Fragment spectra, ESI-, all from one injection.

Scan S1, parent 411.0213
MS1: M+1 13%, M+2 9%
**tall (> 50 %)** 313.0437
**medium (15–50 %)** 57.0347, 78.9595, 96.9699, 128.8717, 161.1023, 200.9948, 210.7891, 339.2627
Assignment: Neutral losses: H3PO4 to 313.0437. Observed at 524 s. CE 30.

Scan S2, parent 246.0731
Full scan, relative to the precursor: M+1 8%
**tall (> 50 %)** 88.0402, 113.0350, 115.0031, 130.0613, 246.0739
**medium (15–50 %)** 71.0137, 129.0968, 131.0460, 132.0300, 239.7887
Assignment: [M-H]- of C8H13N3O6; a weak lead is Asn-Asp, NC(=O)CC(N)C(=O)NC(CC(=O)O)C(=O)O or something close to it. Observed at 532 s. CE 30.
Possible structures for C8H13N3O6 [M-H]- (probability): 69% Asn-Asp, NC(=O)CC(N)C(=O)NC(CC(=O)O)C(=O)O; 31% not listed
Assigned peaks: 246.0739 precursor; 132.0300 C4H6NO4-; 131.0460 C4H7N2O3-; 130.0613 C4H8N3O2-; 115.0031 C4H3O4-; 113.0350 C4H5N2O2-; 88.0402 C3H6NO2-; 71.0137 C3H3O2-

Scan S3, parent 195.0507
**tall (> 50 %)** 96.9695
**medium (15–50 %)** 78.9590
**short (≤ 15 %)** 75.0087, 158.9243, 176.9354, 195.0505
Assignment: Tentative composition C6H11O7-. Some main peaks are unassigned, so the spectrum may be mixed. The spectrum may be mixed. Observed at 525 s. CE 30.

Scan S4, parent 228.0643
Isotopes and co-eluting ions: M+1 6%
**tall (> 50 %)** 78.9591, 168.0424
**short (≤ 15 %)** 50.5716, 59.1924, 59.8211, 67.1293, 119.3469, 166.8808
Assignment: Composition C6H15NO6P-; not identified further. Observed at 533 s. CE 30.
Assigned peaks: 168.0424 C4H11NO4P- (loss of C2H4O2); 78.9591 O3P-

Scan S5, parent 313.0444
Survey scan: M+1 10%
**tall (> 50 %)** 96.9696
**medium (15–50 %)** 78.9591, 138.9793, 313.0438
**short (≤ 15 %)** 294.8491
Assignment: [M-H]- of C8H15N2O9P; best candidate, uncertain: Phosphoribosyl-N-formylglycineamide, O=CNCC(=O)NC1OC(COP(=O)(O)O)C(O)C1O. Observed at 522 s. CE 30.
Possible structures for C8H15N2O9P [M-H]- (probability): 67% Phosphoribosyl-N-formylglycineamide, O=CNCC(=O)NC1OC(COP(=O)(O)O)C(O)C1O; 3% O=CNCC(=O)NC1OCC(O)C(O)C1OP(=O)(O)O; 30% not listed
Assigned peaks: 313.0438 precursor; 138.9793 C2H4O5P-; 96.9696 H2O4P-; 78.9591 O3P-

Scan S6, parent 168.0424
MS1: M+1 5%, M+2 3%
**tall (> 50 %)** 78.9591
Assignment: Ion C4H11NO4P-, likely [M-H]- of C4H12NO4P; structure open. Likely class: Organic phosphoric acids and derivatives. Observed at 529 s. CE 30.
Possible structures for C4H12NO4P [M-H]- (probability): 46% Demanyl phosphate, CN(C)CCOP(=O)(O)O; 9% 2-(ethylamino)ethyl dihydrogen phosphate, CCNCCOP(=O)(O)O; 3% (2-amino-2-methylpropyl) dihydrogen phosphate, CC(C)(N)COP(=O)(O)O; 42% not listed
Assigned peaks: 78.9591 O3P- (loss of C4H11NO)

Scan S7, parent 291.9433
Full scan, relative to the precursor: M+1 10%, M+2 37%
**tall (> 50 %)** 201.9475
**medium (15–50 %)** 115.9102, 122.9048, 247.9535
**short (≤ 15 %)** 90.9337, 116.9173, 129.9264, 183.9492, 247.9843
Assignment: Likely inorganic or metal-containing ion. Observed at 531 s. CE 30.

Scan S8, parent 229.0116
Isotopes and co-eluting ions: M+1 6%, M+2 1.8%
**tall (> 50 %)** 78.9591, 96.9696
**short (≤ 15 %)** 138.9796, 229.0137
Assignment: [M-H]- of C5H11O8P; best candidate, uncertain: Ribose-5-phosphate, O=CC(O)C(O)C(O)COP(=O)(O)O. Observed at 529 s. CE 30.
Possible structures for C5H11O8P [M-H]- (probability): 58% Ribose-5-phosphate, O=CC(O)C(O)C(O)COP(=O)(O)O; 8% Ribose 5-phosphate, O=P(O)(O)OCC1OC(O)C(O)C1O; 34% not listed
Assigned peaks: 229.0137 precursor; 138.9796 C2H4O5P- (loss of C3H6O3); 96.9696 H2O4P-; 78.9591 O3P-

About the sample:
Mass spectrometer: Thermo Q Exactive HF hybrid Orbitrap
Sample metadata: run type: pooled QC; material: HEK cells; chromatography: HILIC; XBridge BEH Amide (100 x 2.1mm,2.5um)
Title: Photoaffinity ligand of Cystic Fibrosis corrector VX-445 identifies SCCPDH as an off-target
Accession: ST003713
